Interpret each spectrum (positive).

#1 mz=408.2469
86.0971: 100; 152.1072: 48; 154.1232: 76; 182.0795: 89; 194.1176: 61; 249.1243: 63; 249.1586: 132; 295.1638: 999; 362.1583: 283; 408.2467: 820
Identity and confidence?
Ion formula probably C19H35N3NaO5+. This ion alone may not settle the call. Elutes at 10.7 min.

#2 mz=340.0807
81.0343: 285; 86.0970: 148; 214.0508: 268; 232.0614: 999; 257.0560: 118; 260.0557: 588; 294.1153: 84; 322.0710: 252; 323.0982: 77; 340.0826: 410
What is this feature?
Precursor loses H2O to 322.0710. Low-mass fragments fit 86.0970 C5H12N+, 81.0343 C5H5O+. Formula candidates: C10H18N3O8S+, score 0.77. Top candidate: [M+H]+ of C10H17N3O8S. Elutes at 10.8 min.

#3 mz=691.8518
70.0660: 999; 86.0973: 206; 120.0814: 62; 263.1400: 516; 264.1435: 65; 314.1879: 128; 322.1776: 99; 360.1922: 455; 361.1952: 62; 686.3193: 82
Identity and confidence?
Low-mass fragments fit 120.0814 C8H10N+, 86.0973 C5H12N+, 70.0660 C4H8N+. Elutes at 10.7 min.

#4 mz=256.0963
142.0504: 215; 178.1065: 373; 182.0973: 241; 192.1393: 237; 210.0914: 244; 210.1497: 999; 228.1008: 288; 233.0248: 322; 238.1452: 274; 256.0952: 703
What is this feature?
Precursor loses CH2O2 to 210.0914, C2H2O3 to 182.0973. Low-mass fragments fit 142.0504 C6H8NO3+. Elutes at 10.7 min.

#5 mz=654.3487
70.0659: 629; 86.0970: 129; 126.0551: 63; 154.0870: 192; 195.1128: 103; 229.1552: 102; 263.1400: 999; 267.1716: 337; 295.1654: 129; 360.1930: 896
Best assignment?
Low-mass fragments fit 154.0870 C8H12NO2+, 86.0970 C5H12N+, 70.0659 C4H8N+. Elutes at 10.7 min.

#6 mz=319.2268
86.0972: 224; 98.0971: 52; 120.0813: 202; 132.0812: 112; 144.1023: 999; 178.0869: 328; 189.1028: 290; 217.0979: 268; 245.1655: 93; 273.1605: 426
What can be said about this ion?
Low-mass fragments fit 98.0971 C6H12N+, 86.0972 C5H12N+. Elutes at 10.7 min.

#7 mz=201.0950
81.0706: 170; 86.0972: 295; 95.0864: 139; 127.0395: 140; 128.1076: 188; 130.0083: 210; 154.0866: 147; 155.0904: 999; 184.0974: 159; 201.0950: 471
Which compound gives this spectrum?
Precursor loses CH2O2 to 155.0904. Ion formula C9H14NO4+; adduct and structure open. What was isolated is the M+1 isotope of that ion. Elutes at 10.7 min.

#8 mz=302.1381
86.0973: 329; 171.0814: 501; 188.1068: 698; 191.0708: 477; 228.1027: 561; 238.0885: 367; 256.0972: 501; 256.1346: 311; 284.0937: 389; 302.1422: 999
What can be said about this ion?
Precursor loses CH2O2 to 256.1346, C2H6O to 256.0972. C17H20NO4+; most likely C17H19NO4 as [M+H]+. No structure assigned. Elutes at 10.7 min.

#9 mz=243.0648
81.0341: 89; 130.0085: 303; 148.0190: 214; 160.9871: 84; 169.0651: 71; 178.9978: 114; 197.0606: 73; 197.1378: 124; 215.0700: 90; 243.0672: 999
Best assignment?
Precursor loses CO to 215.0700, CH2O2 to 197.0606, C2H2O3 to 169.0651. Low-mass fragments fit 81.0341 C5H5O+. Elutes at 10.7 min.

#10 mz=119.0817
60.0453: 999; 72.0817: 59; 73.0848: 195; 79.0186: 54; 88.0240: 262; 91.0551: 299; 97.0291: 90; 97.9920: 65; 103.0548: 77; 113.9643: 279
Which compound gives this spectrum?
Ion formula probably C4H11N2O2+. This ion alone may not settle the call. Elutes at 10.7 min.

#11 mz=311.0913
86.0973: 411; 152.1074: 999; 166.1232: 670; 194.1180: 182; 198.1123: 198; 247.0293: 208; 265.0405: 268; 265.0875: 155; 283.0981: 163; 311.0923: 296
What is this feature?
Precursor loses CO to 283.0981, CH2O2 to 265.0875. Low-mass fragments fit 166.1232 C10H16NO+, 152.1074 C9H14NO+, 86.0973 C5H12N+. Elutes at 10.7 min.

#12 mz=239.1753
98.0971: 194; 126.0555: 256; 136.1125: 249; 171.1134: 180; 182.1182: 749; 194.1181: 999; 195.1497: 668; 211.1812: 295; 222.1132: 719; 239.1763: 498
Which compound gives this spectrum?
Precursor loses CO to 211.1812, C2H7N to 194.1181, C5H8 to 171.1134. Ion formula probably C13H23N2O2+. The call may need more than this one scan. Elutes at 10.8 min.
Candidates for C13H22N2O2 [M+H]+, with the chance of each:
  13% 1-[(2-oxoazepan-1-yl)methyl]azepan-2-one, O=C1CCCCCN1CN1CCCCCC1=O
  87% none of these

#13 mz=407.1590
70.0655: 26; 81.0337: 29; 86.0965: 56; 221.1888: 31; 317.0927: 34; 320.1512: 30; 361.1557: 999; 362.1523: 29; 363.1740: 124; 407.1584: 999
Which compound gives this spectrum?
Precursor loses CH2O2 to 361.1557. Low-mass fragments fit 86.0965 C5H12N+. Formula candidates: C23H23N2O5+, score 0.49; C15H27N4O7S+, score 0.08. Elutes at 10.7 min.

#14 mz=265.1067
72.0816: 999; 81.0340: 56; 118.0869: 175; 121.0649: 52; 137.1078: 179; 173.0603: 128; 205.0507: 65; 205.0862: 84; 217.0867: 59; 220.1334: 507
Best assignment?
Ion formula C14H17O5+; adduct and structure open. A better scan would help confirm this. Much of the strong signal is not assigned to this ion. Elutes at 10.8 min.

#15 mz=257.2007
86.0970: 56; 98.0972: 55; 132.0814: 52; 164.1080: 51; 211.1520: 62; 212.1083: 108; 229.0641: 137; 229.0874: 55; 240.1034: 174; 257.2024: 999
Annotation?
Low-mass fragments fit 132.0814 C9H10N+, 98.0972 C6H12N+, 86.0970 C5H12N+. Elutes at 10.7 min.

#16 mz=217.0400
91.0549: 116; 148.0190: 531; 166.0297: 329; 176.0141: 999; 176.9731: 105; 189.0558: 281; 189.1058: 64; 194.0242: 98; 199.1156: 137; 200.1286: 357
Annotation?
Low-mass fragments fit 91.0549 C7H7+. Elutes at 10.7 min.

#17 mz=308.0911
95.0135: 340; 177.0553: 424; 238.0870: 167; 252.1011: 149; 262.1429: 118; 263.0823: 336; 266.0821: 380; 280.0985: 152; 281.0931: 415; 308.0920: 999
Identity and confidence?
Precursor loses CO to 280.0985, C2H2O to 266.0821. Fragments: 280.0985 C17H14NO3+, 266.0821 C16H12NO3+, 238.0870 C15H12NO2+, 177.0553 C10H9O3+, 95.0135 C5H3O2+. Ion formula probably C18H14NO4+. Elutes at 10.8 min.

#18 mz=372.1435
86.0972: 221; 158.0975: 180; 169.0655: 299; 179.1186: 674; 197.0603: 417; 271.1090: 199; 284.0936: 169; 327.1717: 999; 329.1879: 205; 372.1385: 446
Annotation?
Precursor loses C8H13NO5 to 169.0655. Low-mass fragments fit 158.0975 C11H12N+, 86.0972 C5H12N+. Elutes at 10.8 min.

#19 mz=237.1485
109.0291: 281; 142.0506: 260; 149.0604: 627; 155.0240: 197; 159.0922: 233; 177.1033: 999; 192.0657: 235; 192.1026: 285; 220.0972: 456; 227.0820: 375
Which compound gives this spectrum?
Low-mass fragments fit 109.0291 C6H5O2+. Elutes at 10.8 min.

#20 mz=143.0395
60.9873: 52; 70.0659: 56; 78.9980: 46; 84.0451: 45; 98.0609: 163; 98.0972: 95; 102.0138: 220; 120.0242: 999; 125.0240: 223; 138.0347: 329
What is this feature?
Low-mass fragments fit 98.0609 C5H8NO+, 70.0659 C4H8N+. Elutes at 10.7 min.

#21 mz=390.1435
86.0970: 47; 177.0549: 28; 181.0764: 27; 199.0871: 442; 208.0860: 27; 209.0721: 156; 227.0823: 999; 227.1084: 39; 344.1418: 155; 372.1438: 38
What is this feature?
Formula candidates: C22H20N3O4+, score 0.20. Elutes at 10.7 min.

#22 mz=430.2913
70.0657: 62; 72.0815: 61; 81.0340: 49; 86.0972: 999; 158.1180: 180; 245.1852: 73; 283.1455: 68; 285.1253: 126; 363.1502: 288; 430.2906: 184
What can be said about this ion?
C21H40N3O6+; most likely C21H39N3O6 as [M+H]+. No structure assigned. This ion alone may not settle the call. Elutes at 10.7 min.

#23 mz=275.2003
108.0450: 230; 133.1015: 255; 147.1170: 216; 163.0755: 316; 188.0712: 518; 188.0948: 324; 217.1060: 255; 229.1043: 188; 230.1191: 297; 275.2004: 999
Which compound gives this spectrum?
Low-mass fragments fit 147.1170 C11H15+, 133.1015 C10H13+. Elutes at 10.7 min.

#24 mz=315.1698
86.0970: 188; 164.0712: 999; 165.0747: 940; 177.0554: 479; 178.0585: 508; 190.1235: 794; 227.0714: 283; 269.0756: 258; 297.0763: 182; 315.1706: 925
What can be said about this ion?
Ion formula probably C18H23N2O3+. Elutes at 10.7 min.

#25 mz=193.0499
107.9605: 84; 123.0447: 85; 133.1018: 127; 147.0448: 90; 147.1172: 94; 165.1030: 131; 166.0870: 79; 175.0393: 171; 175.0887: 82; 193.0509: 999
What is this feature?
Precursor loses H2O to 175.0393, CH2O2 to 147.0448. Ion formula probably C10H9O4+. Elutes at 10.7 min.

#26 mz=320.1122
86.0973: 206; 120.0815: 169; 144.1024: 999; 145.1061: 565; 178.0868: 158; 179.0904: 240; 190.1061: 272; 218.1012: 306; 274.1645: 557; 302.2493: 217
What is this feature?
Ion formula probably C16H18NO6+. This ion alone may not settle the call. Elutes at 10.7 min.

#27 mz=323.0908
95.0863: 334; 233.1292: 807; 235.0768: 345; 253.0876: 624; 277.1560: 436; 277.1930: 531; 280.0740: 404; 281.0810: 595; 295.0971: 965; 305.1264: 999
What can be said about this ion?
Precursor loses CO to 295.0971, C2H2O to 281.0810. Low-mass fragments fit 95.0863 C7H11+. Elutes at 10.8 min.

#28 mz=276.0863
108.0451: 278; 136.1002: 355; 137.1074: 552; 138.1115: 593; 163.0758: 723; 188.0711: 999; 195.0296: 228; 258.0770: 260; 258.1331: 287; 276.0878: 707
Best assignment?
Precursor loses H2O to 258.0770. Ion formula probably C14H14NO5+. Elutes at 10.8 min.
Candidates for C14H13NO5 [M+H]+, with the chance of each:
  10% 5-[3-(furan-2-yl)propanoylamino]-2-hydroxybenzoic acid, O=C(CCc1ccco1)Nc1ccc(O)c(C(=O)O)c1
  90% none of these

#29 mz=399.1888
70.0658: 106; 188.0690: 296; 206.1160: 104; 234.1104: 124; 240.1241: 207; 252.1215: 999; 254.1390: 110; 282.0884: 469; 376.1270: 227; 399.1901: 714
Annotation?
Low-mass fragments fit 70.0658 C4H8N+. Elutes at 10.7 min.

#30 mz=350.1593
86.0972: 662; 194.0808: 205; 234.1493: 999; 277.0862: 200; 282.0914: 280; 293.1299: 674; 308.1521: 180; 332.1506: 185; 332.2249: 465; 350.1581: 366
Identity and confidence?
Precursor loses H2O to 332.1506. Ion formula probably C18H24NO6+. Elutes at 10.7 min.

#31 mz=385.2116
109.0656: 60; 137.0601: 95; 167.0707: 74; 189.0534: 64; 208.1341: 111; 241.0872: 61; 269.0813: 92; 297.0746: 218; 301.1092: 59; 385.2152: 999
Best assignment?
Low-mass fragments fit 109.0656 C7H9O+. Elutes at 10.7 min.

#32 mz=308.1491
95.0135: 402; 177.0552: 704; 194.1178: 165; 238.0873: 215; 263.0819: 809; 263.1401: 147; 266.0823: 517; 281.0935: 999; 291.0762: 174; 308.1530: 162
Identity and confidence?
Assigned ions: 238.0873 C15H12NO2+, 194.1178 C11H16NO2+, 177.0552 C10H9O3+, 95.0135 C5H3O2+. C16H22NO5+; most likely C16H21NO5 as [M+H]+. No structure assigned. Elutes at 10.8 min.

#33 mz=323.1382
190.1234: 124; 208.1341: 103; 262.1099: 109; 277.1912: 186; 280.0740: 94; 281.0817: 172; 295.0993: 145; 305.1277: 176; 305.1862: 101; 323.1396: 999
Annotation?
Unassigned. Elutes at 10.7 min.

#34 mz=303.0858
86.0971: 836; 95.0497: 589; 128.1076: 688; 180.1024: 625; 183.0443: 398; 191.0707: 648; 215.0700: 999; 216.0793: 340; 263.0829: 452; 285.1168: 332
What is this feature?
Low-mass fragments fit 128.1076 C7H14NO+, 95.0497 C6H7O+, 86.0971 C5H12N+. Elutes at 10.7 min.

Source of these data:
Source given for the study: cereal vinegar sediment (food)
Instrument: Q Exactive HF-X
Sample: extract: 80% methanol; method: positive mode, HSS T3, Q Exactive HF-X; material: cereal vinegar sediment
Title: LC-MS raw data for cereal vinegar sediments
Tags: cereal vinegar sediment, LC-MS
